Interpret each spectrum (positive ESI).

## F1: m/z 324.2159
	324.2160	100 precursor
	149.0218	42 C8H5O3+ (loss of C10H25NO)
	279.1581	32 C16H23O4+ (loss of C2H7N)
	205.0856	19
	279.0897	8
	289.1638	8
	307.1783	8
	289.2068	5
	306.2640	4
	173.1154	3
	307.2137	3
	307.2509	3
	201.0459	3
	123.0804	3 C8H11O+
	121.0744	3
	261.9969	2
	223.1044	2
	247.2370	2
	115.0782	2
	88.1108	2
	101.0586	2 C5H9O2+
	307.1364	2
	307.2654	2
	271.1553	2
	262.9779	2
	251.0430	2
	121.0309	2
	241.0766	2
	222.8837	2
	266.1469	1
	264.1658	1
	271.0980	1
	264.1134	1
Interpretation: Best ion formula, uncertain: C18H30NO4+. This spectrum alone may not be enough to confirm it. RT = 0.1 min.
Ranked candidates for C18H26O4 [M+NH4]+: Dipentyl phthalate, CCCCCOC(=O)c1ccccc1C(=O)OCCCCC, p=0.17; not listed, p=0.83

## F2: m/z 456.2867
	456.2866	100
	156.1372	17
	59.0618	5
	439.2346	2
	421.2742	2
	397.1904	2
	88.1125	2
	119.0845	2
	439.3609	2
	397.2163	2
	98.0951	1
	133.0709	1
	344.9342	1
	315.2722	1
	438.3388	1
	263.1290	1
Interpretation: By mass alone: 98.0951 C6H12N+, 88.1125 C5H14N+. RT = 1.2 min

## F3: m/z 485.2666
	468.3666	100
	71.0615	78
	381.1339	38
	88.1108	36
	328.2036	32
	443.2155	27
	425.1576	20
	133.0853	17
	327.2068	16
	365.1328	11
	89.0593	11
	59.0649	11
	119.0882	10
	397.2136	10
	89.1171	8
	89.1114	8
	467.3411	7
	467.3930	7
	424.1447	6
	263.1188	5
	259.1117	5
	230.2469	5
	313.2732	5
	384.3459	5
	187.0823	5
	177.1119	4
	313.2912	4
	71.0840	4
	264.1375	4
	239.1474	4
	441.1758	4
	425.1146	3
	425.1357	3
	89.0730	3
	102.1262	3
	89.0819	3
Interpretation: By mass alone: 89.0593 C4H9O2+, 88.1108 C5H14N+, 71.0615 C3H7N2+. RT = 1.1 min

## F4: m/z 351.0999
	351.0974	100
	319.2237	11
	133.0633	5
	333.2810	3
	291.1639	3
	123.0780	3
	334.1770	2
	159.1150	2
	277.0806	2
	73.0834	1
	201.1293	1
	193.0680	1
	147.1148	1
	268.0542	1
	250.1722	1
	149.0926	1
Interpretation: Ion formula C19H20KO4+; adduct and structure open. This ion alone may not settle the call. RT = 1.2 min

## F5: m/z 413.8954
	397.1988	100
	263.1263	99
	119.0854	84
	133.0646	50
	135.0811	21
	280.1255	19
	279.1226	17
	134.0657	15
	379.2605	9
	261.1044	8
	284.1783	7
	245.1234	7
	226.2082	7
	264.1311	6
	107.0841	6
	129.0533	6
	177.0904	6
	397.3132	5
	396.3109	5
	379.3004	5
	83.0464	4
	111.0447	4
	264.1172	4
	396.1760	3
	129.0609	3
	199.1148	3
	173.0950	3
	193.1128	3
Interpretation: By mass alone: 135.0811 C9H11O+, 119.0854 C9H11+. RT = 0.8 min

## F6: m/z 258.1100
	258.1090	100 precursor
	104.1070	38 C5H14NO+ (loss of C3H7O5P)
	223.1322	18
	124.9997	18 C2H6O4P+ (loss of C6H15NO2)
	241.1442	11
	184.0702	8
	166.0626	5 C5H13NO3P+ (loss of C3H8O3)
	86.0960	5 C5H12N+ (loss of C3H9O6P)
	60.0821	4
	195.1339	4
	135.1221	4
	240.1904	4
	183.1148	3 C7H20O3P+ (loss of CHNO3)
	176.0613	3
	205.1171	3
	119.0909	2
	176.0054	2
	121.1008	2
	95.0871	2
	93.9421	2
	177.1204	2
	181.1225	1
	167.1090	1
	166.0870	1
	163.0777	1
	98.9879	1
	142.0652	1
	179.1407	1
	241.0898	1
	86.1091	1
	133.1001	1
Interpretation: Best ion formula, uncertain: C8H21NO6P+. RT = 0.4 min

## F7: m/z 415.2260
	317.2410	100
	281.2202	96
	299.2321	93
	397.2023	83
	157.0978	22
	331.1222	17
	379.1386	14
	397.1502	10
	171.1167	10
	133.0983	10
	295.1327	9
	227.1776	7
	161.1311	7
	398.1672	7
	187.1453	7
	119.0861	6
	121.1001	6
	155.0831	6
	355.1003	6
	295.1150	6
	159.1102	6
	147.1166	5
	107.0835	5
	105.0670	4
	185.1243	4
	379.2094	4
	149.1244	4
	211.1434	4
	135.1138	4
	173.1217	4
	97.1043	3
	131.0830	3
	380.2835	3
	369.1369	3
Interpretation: By mass alone: 171.1167 C13H15+, 147.1166 C11H15+, 119.0861 C9H11+. Candidate ion formulas, none certain: C20H35N2O5S+ (score 0.10, explains 62%). RT = 0.3 min

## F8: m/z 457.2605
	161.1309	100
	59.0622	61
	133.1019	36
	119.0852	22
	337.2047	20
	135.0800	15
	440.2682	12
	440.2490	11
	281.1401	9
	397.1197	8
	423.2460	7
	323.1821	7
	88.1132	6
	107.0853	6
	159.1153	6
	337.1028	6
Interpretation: By mass alone: 133.1019 C10H13+, 119.0852 C9H11+, 107.0853 C8H11+, 88.1132 C5H14N+. RT = 0.9 min

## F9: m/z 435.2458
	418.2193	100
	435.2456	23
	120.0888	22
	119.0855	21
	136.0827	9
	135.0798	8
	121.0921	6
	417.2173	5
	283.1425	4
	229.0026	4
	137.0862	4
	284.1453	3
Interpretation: Neutral losses: NH3 to 418.2193. By mass alone: 119.0855 C9H11+. RT = 0.6 min

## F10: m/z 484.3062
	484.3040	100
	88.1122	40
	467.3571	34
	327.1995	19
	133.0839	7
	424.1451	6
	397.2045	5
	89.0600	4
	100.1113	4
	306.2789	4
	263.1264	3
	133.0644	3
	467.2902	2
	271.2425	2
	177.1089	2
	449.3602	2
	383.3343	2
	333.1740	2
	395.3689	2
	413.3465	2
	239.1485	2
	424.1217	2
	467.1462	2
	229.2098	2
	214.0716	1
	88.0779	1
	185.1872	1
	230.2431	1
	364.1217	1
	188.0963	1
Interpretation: By mass alone: 100.1113 C6H14N+, 89.0600 C4H9O2+, 88.1122 C5H14N+. RT = 1.0 min

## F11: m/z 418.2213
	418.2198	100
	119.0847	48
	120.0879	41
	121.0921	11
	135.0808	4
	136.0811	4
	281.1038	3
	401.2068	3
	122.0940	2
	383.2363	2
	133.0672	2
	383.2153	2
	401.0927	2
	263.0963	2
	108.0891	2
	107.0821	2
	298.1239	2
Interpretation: Best ion formula, uncertain: C23H32NO6+. This spectrum alone may not be enough to confirm it. RT = 0.6 min

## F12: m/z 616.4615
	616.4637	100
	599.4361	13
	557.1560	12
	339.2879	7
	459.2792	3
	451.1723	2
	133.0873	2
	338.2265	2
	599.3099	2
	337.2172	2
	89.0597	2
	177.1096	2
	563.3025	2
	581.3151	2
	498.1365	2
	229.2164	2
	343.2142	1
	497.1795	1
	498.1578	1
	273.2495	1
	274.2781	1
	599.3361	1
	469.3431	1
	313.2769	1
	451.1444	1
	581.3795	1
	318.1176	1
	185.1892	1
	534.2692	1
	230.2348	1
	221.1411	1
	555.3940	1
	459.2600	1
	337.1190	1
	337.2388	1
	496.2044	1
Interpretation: Neutral losses: NH3 to 599.4361. By mass alone: 89.0597 C4H9O2+. RT = 1.1 min

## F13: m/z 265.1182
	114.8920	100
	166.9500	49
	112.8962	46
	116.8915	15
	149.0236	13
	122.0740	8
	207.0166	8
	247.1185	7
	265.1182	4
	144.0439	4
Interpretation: Reads as metal adduct ion. RT = 0.4 min

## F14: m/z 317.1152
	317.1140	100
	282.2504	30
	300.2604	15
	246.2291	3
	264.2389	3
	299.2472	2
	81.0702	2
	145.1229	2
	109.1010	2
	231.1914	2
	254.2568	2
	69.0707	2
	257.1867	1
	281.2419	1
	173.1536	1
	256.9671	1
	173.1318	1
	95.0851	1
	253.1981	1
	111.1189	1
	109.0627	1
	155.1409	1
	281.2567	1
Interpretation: By mass alone: 145.1229 C8H17O2+, 109.1010 C8H13+, 81.0702 C6H9+, 69.0707 C5H9+. RT = 1.0 min

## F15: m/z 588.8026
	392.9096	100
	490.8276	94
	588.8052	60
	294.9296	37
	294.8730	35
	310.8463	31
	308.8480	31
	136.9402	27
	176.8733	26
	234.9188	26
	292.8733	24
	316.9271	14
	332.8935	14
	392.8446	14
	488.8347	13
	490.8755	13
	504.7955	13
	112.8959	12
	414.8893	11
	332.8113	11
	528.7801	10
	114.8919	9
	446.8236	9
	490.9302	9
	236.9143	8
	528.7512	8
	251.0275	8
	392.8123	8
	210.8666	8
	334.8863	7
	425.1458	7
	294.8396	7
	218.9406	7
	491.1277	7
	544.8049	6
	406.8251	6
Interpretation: Reads as inorganic or metal-containing ion. RT = 0.5 min

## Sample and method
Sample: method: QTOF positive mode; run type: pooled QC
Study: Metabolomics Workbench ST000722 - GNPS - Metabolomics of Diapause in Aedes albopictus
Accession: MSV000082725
